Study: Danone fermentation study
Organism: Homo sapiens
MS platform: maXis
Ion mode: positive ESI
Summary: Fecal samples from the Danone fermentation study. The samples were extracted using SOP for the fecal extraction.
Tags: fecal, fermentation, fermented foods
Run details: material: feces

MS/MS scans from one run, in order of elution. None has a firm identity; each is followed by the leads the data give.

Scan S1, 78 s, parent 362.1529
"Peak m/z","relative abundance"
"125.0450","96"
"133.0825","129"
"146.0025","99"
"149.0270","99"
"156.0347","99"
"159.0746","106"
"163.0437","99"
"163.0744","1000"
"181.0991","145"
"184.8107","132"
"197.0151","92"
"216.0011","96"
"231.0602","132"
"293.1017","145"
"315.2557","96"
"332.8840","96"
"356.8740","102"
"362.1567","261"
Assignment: Neutral losses: C8H13NO5 to 159.0746.

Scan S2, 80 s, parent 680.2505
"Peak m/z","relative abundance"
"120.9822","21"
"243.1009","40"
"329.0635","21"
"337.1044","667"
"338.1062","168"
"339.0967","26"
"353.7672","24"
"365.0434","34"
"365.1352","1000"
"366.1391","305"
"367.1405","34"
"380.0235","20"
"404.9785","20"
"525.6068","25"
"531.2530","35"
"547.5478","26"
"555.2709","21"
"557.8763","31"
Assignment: Ion formula probably C35H35N8O5S+. The selected precursor is its M+1 isotope peak.

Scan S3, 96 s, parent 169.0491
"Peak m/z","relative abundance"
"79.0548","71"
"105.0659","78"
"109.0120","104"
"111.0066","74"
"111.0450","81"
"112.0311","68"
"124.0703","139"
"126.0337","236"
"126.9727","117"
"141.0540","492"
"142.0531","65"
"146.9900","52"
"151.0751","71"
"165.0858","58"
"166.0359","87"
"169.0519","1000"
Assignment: Neutral losses: CO to 141.0540. Low-mass fragments fit 111.0066 C5H3O3+, 79.0548 C6H7+.

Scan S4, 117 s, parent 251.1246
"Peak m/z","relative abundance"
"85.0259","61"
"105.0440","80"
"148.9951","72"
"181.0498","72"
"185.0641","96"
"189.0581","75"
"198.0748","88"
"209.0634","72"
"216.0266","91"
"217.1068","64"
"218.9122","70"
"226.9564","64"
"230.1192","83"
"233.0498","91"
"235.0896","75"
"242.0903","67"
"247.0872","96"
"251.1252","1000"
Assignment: Ion formula probably C12H20NaO4+. This scan alone may not settle the call.

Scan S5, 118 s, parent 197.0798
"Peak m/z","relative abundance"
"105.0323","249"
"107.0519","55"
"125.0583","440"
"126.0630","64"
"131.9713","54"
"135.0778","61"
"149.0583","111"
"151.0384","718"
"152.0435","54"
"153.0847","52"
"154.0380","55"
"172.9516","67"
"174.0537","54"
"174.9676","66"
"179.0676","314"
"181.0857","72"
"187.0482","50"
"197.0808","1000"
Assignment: The ion is C10H13O4+. This scan alone may not settle the call.

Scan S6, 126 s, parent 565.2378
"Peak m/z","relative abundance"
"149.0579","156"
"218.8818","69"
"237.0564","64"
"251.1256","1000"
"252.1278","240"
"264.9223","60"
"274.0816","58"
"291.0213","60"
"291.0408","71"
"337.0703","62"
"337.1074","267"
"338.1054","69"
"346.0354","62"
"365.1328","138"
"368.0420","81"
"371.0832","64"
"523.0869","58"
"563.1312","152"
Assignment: Ion formula probably C30H38NaO9+. This scan alone may not settle the call.
Ranked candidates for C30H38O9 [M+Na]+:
  7-Deacetoxy-7-Oxokhivorin, CC(=O)OC1CC(OC(C)=O)C2(C)C(CC(=O)C3(C)C2CCC2(C)C(c4ccoc4)OC(=O)C4OC423)C1(C)C 14%
  not listed 86%
Assigned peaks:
  149.0579 = C7H10NaO2+
  237.0564 = C6H14NaO8+
  251.1256 = C12H20NaO4+
  337.0703 = C19H13O6+
  337.1074 = C20H17O5+

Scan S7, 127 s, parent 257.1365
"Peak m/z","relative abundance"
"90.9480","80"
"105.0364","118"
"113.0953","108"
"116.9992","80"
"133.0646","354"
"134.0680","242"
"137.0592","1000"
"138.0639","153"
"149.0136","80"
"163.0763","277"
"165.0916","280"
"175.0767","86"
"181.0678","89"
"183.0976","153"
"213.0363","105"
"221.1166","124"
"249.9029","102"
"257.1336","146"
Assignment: Ion C13H21O5+, likely [M+H]+ of C13H20O5; structure open. This scan alone may not settle the call.
Assigned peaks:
  113.0953 = C7H13O+
  133.0646 = C9H9O+
  137.0592 = C8H9O2+
  165.0916 = C10H13O2+
  221.1166 = C13H17O3+

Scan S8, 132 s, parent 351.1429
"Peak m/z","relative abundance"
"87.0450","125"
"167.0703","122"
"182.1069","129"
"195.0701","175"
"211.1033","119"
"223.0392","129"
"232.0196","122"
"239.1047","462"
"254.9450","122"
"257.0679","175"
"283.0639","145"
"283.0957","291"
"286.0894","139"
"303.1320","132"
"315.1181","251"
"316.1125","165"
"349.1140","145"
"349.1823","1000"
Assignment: Ion formula probably C18H23O7+. This scan alone may not settle the call. Much of the strong signal is not assigned to this ion.

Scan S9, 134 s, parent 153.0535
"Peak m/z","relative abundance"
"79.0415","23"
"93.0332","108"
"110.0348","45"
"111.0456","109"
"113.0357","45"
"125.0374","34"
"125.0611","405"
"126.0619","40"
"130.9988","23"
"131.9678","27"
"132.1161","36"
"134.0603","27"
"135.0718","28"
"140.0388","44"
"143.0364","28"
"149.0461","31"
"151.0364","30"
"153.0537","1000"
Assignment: The ion is C8H9O3+. This scan alone may not settle the call.

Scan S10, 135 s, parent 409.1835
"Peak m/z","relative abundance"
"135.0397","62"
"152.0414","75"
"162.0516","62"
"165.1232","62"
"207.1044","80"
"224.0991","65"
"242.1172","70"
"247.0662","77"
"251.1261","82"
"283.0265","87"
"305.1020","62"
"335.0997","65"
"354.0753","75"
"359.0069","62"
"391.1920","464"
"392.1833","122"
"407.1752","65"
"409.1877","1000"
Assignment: Low-mass fragments fit 165.1232 C6H17N2O3+.

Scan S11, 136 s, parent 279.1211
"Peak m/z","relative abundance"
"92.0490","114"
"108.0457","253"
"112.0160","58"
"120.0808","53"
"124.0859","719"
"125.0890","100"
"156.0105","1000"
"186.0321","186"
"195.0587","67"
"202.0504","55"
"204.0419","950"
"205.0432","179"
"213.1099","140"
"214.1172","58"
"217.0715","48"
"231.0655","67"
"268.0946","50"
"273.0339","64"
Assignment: Ion formula probably C13H20NaO5+. Another ion of the same compound would help confirm this.

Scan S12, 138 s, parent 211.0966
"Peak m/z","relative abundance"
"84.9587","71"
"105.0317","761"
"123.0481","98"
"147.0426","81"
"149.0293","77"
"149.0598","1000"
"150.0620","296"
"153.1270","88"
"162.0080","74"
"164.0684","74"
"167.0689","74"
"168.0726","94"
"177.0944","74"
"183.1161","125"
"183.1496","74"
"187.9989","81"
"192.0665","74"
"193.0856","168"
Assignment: Ion C11H15O4+, likely [M+H]+ of C11H14O4; structure open.

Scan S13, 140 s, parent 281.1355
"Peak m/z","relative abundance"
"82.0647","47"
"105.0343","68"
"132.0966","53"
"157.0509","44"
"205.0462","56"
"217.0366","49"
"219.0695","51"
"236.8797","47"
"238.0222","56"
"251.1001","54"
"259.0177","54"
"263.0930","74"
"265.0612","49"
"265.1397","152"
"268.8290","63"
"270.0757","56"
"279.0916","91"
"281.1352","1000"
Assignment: Low-mass fragments fit 82.0647 C5H8N+.

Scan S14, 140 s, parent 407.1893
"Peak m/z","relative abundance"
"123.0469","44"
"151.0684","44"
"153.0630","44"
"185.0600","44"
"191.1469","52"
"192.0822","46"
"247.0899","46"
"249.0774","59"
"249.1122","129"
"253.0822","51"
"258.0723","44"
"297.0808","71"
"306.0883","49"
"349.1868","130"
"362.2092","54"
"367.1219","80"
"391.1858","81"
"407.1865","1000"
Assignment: Ion formula probably C16H32NaO10+. This scan alone may not settle the call.

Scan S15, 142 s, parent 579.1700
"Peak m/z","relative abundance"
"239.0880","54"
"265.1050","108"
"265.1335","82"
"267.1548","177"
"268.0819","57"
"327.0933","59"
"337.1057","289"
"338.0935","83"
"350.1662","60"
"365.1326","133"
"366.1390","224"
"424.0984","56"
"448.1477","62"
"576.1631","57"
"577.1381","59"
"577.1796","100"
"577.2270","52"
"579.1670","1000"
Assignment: Ion formula probably C27H31O14+. This scan alone may not settle the call.

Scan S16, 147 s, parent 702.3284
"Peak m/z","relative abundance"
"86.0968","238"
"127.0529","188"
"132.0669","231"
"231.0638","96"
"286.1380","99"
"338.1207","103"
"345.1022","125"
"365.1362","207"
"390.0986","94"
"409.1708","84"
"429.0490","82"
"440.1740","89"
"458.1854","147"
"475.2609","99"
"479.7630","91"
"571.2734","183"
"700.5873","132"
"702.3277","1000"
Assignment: Tentatively Di(propylene glycol) dibenzoate, CC(COCC(C)OC(=O)c1ccccc1)OC(=O)c1ccccc1 or a related isomer (C20H22O5, [2M+NH4]+). Another ion of the same compound would help confirm this.
Assigned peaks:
  86.0968 = C5H12N+
  231.0638 = C13H11O4+
  365.1362 = C22H21O5+
  390.0986 = C22H16NO6+
  409.1708 = C20H27NO8+•
  475.2609 = C34H35O2+
  702.3277 = C40H48NO10+ (precursor)

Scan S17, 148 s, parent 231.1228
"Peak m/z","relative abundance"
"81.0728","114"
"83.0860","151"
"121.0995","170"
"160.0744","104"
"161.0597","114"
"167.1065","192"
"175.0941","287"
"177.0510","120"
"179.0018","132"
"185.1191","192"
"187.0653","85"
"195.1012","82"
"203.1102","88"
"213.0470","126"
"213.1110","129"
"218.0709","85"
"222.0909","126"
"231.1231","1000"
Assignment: Ion formula probably C11H19O5+.

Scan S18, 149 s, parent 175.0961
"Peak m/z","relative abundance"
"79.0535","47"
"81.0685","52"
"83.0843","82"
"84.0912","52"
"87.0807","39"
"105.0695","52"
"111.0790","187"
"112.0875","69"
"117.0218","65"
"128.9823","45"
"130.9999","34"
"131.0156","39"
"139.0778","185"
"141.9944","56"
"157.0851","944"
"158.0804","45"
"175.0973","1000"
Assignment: [M+H]+ of C8H14O4; best candidate, uncertain: Suberic acid, O=C(O)CCCCCCC(=O)O. This scan alone may not settle the call.
Ranked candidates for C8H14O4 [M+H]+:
  Suberic acid, O=C(O)CCCCCCC(=O)O 56%
  not listed 44%
Assigned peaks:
  79.0535 = C6H7+
  87.0807 = C5H11O+
  157.0851 = C8H13O3+
  175.0973 = C8H15O4+ (precursor)

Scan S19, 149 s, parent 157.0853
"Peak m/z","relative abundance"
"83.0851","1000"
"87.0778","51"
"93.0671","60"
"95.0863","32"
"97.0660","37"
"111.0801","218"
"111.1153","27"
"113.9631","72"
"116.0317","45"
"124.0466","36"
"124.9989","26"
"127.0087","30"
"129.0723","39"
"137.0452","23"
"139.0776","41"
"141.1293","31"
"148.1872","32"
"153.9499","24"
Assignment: The ion is C8H13O3+. This scan alone may not settle the call.
Ranked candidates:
  3,3,5-trimethyloxane-2,6-dione, CC1CC(C)(C)C(=O)OC1=O as [M+H]+ 17%
  3-methyl-4-propan-2-yloxolane-2,5-dione, CC(C)C1C(=O)OC(=O)C1C as [M+H]+ 4%
  Suberic acid, O=C(O)CCCCCCC(=O)O as [M+H-H2O]+ 4%
  not listed 75%
Assigned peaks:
  83.0851 = C6H11+
  111.0801 = C7H11O+

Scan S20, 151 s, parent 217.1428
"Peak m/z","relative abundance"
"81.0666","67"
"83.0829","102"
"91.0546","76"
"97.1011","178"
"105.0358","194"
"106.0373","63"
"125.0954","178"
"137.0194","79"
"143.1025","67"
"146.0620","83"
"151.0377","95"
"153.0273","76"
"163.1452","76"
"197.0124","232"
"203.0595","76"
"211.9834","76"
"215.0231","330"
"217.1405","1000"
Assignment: Low-mass fragments fit 97.1011 C7H13+.

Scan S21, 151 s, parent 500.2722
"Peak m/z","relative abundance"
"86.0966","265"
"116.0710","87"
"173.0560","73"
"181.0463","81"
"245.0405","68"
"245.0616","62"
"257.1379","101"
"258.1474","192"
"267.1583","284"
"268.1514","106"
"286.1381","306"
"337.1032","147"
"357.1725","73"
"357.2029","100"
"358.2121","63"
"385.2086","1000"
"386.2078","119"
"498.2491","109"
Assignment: Low-mass fragments fit 116.0710 C5H10NO2+, 86.0966 C5H12N+.

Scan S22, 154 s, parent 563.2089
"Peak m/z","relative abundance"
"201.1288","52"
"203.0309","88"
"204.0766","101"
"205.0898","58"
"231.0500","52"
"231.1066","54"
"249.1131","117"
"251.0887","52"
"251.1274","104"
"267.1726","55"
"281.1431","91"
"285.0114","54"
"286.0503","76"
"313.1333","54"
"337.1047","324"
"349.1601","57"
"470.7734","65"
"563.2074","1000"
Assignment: Ion formula probably C26H36NaO12+. This scan alone may not settle the call.

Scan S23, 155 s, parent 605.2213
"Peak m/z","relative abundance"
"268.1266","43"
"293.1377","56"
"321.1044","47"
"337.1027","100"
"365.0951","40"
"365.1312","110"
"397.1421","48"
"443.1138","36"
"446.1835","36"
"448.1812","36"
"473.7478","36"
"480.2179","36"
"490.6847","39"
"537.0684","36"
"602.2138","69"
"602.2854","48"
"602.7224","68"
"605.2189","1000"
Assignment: The ion is C28H38NaO13+. This scan alone may not settle the call.

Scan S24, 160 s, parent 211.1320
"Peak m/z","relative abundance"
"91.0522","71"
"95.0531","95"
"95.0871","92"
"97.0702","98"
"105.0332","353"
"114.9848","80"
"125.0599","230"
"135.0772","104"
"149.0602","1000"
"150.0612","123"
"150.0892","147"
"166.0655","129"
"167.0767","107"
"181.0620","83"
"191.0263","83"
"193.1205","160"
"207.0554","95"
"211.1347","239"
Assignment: Ion formula probably C12H19O3+.
Assigned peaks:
  105.0332 = C7H5O+
  125.0599 = C7H9O2+
  149.0602 = C9H9O2+
  211.1347 = C12H19O3+ (precursor)

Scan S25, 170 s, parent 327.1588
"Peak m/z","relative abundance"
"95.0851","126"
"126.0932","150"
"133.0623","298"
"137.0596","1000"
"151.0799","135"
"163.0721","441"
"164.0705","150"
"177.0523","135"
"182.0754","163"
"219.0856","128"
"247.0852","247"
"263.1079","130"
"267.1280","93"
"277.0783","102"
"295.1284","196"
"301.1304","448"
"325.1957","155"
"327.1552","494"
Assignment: The ion is C20H23O4+. Much of the strong signal is not assigned to this ion.
